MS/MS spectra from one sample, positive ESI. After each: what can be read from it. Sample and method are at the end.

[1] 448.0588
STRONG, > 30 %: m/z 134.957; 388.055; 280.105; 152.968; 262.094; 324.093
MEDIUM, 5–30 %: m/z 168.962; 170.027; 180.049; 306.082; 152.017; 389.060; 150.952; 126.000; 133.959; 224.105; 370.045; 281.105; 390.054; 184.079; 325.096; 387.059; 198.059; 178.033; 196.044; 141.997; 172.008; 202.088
Reads as iron adduct ion (FeC12H26NO11S+). It comes off at 371 s.

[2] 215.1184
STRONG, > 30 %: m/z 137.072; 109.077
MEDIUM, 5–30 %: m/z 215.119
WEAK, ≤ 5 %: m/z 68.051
[M+H]+ of C13H14N2O; best candidate, uncertain: Butrepyrazinone, Cc1nc(Cc2ccccc2)c(=O)[nH]c1C. Likely class: Diazines. It comes off at 372 s.
Annotated peaks: 215.119 = C13H15N2O+ (precursor); 137.072 = C7H9N2O+ loss of C6H6; 109.077 = C6H9N2+; 68.051 = C4H6N+
Ranked candidates for C13H14N2O [M+H]+: Butrepyrazinone, Cc1nc(Cc2ccccc2)c(=O)[nH]c1C (54%); none of these (46%)

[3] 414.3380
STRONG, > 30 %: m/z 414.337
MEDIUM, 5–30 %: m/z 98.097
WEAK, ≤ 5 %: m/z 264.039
The ion is C27H44NO2+. A better scan would help confirm this. It comes off at 372 s.
Annotated peaks: 414.337 = C27H44NO2+ (precursor); 98.097 = C6H12N+
Ranked candidates for C27H43NO2 [M+H]+: Ziebeimine, CC1CCC2C(C)C3=C(CN2C1)C1CC2C(CC(O)C4CC(O)CCC42C)C1CC3 (23%); Veralkamine, CC1CCC(C(C)C2(C)C3=CCC4C(CC=C5CC(O)CCC54C)C3CC2O)NC1 (9%); none of these (68%)

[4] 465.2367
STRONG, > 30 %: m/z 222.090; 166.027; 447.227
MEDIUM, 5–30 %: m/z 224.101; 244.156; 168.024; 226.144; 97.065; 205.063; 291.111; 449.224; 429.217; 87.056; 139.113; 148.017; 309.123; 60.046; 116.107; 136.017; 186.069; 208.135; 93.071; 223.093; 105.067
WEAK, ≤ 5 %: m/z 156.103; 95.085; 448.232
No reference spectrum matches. Candidate ion formulas, none certain: C20H38N2O8P+, score 0.10. Losses from the precursor: H2O to 447.227. Small ions: 139.113 C9H15O+, 116.107 C6H14NO+, 97.065 C6H9O+, 93.071 C7H9+, 87.056 C3H7N2O+. It comes off at 378 s.

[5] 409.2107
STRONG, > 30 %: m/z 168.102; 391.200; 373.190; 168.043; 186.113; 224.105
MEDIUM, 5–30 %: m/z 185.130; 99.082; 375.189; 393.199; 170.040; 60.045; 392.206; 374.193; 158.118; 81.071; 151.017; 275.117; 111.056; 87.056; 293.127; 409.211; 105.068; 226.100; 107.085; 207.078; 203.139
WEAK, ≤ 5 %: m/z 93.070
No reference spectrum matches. No formula scored well. Losses from the precursor: H2O to 391.200, 2 H2O to 373.190. Small ions: 158.118 C8H16NO2+, 111.056 C5H7N2O+, 107.085 C8H11+, 87.056 C3H7N2O+, 81.071 C6H9+, 60.045 C2H6NO+. It comes off at 385 s.

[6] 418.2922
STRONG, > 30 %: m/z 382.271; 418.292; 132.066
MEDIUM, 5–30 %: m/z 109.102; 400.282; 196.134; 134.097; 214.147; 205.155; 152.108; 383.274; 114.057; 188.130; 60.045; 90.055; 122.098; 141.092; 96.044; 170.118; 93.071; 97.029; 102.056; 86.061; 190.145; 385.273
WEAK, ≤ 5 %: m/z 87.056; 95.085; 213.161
Ion formula probably C20H40N3O6+. It comes off at 390 s.
Annotated peaks: 418.292 = C20H40N3O6+ (precursor); 400.282 = C20H38N3O5+ loss of H2O; 382.271 = C20H36N3O4+ loss of 2 H2O; 214.147 = C14H18N2+•; 213.161 = C11H21N2O2+; 205.155 = C9H21N2O3+; 196.134 = C11H18NO2+; 190.145 = C9H20NO3+; 170.118 = C9H16NO2+; 152.108 = C9H14NO+; 141.092 = C8H13O2+; 134.097 = C9H12N+; 132.066 = C5H10NO3+; 109.102 = C8H13+; 102.056 = C4H8NO2+; 97.029 = C5H5O2+; 96.044 = C5H6NO+; 90.055 = C3H8NO2+; 87.056 = C3H7N2O+; 86.061 = C4H8NO+; 60.045 = C2H6NO+

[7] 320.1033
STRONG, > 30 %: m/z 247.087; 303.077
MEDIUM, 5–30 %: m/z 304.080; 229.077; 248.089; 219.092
Likely formula C18H13N3O3 ([M+H]+, ion C18H14N3O3+). It comes off at 391 s.
Annotated peaks: 303.077 = C18H11N2O3+ loss of NH3; 247.087 = C16H11N2O+ loss of C2H3NO2; 229.077 = C16H9N2+ loss of C2H5NO3; 219.092 = C15H11N2+

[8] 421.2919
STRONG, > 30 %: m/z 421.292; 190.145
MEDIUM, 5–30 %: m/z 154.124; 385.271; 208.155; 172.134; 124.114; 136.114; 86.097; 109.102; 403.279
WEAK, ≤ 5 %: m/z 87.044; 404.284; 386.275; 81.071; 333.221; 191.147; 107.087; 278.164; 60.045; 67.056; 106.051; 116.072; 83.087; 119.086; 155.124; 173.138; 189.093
Ion formula probably C20H41N2O7+. It comes off at 394 s.
Annotated peaks: 421.292 = C20H41N2O7+ (precursor); 385.271 = C20H37N2O5+ loss of 2 H2O; 208.155 = C9H22NO4+; 190.145 = C9H20NO3+; 172.134 = C9H18NO2+; 154.124 = C9H16NO+; 136.114 = C9H14N+; 119.086 = C9H11+; 116.072 = C5H10NO2+; 109.102 = C8H13+; 106.051 = C3H8NO3+; 87.044 = C4H7O2+; 86.097 = C5H12N+; 83.087 = C6H11+; 81.071 = C6H9+; 60.045 = C2H6NO+

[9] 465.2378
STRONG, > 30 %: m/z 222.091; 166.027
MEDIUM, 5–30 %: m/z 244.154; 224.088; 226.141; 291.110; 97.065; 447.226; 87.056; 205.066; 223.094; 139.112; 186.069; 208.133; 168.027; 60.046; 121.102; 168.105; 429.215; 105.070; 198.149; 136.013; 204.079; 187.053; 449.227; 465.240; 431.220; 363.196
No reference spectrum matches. No formula scored well. Small ions: 121.102 C9H13+, 105.070 C8H9+, 87.056 C3H7N2O+. It comes off at 404 s.

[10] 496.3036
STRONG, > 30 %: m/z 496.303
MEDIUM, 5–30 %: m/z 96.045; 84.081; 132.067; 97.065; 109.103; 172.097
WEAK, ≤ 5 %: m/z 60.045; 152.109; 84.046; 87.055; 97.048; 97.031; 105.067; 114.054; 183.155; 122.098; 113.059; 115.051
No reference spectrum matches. No formula scored well. Small ions: 132.067 C5H10NO3+, 115.051 C4H7N2O2+, 105.067 C3H9N2O2+, 96.045 C5H6NO+, 87.055 C3H7N2O+, 84.081 C5H10N+, 60.045 C2H6NO+. Commonly read as 84.081 (lysine or pipecolate immonium), though other structures fit. It comes off at 408 s.

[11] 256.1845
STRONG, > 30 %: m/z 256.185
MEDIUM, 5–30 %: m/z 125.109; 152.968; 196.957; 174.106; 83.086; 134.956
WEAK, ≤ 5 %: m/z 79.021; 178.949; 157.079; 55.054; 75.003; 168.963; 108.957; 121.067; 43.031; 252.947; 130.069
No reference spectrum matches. No formula scored well. Small ions: 125.109 C7H13N2+, 83.086 C6H11+, 55.054 C4H7+. It comes off at 409 s.

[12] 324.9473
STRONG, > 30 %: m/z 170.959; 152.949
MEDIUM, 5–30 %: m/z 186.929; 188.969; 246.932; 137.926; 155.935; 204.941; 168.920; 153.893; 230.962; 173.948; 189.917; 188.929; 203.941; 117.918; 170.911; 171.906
Reads as inorganic or metal-containing ion. It comes off at 411 s.

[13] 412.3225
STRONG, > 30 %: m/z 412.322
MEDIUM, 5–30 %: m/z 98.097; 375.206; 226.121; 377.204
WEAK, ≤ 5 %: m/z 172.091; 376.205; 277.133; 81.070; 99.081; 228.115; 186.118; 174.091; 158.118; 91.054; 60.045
Ion formula probably C27H42NO2+. It comes off at 413 s.

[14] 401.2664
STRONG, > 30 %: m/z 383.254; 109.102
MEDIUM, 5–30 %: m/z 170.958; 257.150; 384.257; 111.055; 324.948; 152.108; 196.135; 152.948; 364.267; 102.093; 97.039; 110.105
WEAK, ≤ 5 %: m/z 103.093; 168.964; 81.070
Likely formula C20H36N2O6 ([M+H]+, ion C20H37N2O6+). It comes off at 427 s.
Annotated peaks: 383.254 = C20H35N2O5+ loss of H2O; 257.150 = C12H21N2O4+; 196.135 = C11H18NO2+; 152.108 = C9H14NO+; 111.055 = C5H7N2O+; 109.102 = C8H13+; 102.093 = C5H12NO+; 97.039 = C4H5N2O+; 81.070 = C6H9+
Ranked candidates for C20H36N2O6 [M+H]+: CC(C)CCCCC(=O)NC(CO)C(=O)NC(CC(C)C)C(=O)C1(CO)CO1 (44%); CC1(C)CC(C(=O)OCCOC(=O)C2CC(C)(C)N(O)C2(C)C)C(C)(C)N1O (6%); none of these (50%)

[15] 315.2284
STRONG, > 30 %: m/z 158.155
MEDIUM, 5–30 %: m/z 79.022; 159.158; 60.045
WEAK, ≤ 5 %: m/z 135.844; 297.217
Ion formula probably C16H31N2O4+. Likely class: Carboxylic acids and derivatives. It comes off at 428 s.
Annotated peaks: 158.155 = C9H20NO+; 60.045 = C2H6NO+

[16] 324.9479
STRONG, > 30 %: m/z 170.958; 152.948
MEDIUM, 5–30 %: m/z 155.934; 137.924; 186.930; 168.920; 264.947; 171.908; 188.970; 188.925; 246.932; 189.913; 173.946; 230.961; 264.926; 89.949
Reads as inorganic or metal-containing ion. It comes off at 432 s.

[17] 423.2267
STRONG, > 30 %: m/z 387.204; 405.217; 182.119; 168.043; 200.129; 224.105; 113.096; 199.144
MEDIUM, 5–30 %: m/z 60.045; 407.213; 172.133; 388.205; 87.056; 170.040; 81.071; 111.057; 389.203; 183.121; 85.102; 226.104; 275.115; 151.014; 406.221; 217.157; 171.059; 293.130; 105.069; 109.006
Likely formula C20H36N2O5 ([M+K]+, ion C20H36KN2O5+). Likely class: Carboxylic acids and derivatives. This ion alone may not settle the call. It comes off at 435 s.
Annotated peaks: 405.217 = C20H34KN2O4+ loss of H2O; 293.130 = C18H22KO+; 224.105 = C10H19KNO2+; 217.157 = C10H21N2O3+; 200.129 = C10H18NO3+; 199.144 = C10H19N2O2+; 182.119 = C10H16NO2+; 171.059 = C10H12K+; 168.043 = C6H11KNO2+; 113.096 = C7H13O+; 111.057 = C5H12K+; 109.006 = C4H6KO+; 87.056 = C3H7N2O+; 85.102 = C6H13+; 81.071 = C6H9+; 60.045 = C2H6NO+

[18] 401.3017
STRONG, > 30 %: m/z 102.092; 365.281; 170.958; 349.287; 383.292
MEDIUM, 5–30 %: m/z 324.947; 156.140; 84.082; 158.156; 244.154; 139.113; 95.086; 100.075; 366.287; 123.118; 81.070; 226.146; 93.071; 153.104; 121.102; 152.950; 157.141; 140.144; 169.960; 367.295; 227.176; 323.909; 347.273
Likely formula C21H40N2O5 ([M+H]+, ion C21H41N2O5+). It comes off at 438 s.
Annotated peaks: 383.292 = C21H39N2O4+ loss of H2O; 365.281 = C21H37N2O3+ loss of 2 H2O; 227.176 = C12H23N2O2+; 226.146 = C12H20NO3+; 158.156 = C9H20NO+; 156.140 = C9H18NO+; 153.104 = C8H13N2O+; 140.144 = C9H18N+; 139.113 = C9H15O+; 123.118 = C9H15+; 121.102 = C9H13+; 102.092 = C5H12NO+; 95.086 = C7H11+; 93.071 = C7H9+; 84.082 = C5H10N+; 81.070 = C6H9+

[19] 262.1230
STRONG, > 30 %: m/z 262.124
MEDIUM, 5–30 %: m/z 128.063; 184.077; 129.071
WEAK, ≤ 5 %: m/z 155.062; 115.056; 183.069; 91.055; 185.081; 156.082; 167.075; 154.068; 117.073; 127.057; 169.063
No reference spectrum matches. Candidate ion formulas, none certain: C18H16NO+, score 0.90. Top candidate: [M+H]+ of C18H15NO. Under C18H16NO+: main product ions: 184.077 C12H10NO+, 156.082 C11H10N+, 129.071 C10H9+, 115.056 C9H7+, 91.055 C7H7+. Losses from the precursor: C6H6 to 184.077. It comes off at 440 s.

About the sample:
Sample origin: Streptomyces sp. BRA-346
Acquired on: ESI-qQTOF Impact II
This injection: extract: ethyl acetate crude extract; dose: 50 uM; method: positive mode UPLC-MS/MS; treatment: sodium butyrate
Data set: Streptomyces sp. BRA-346 ChemicalElicitation Sup
Accession: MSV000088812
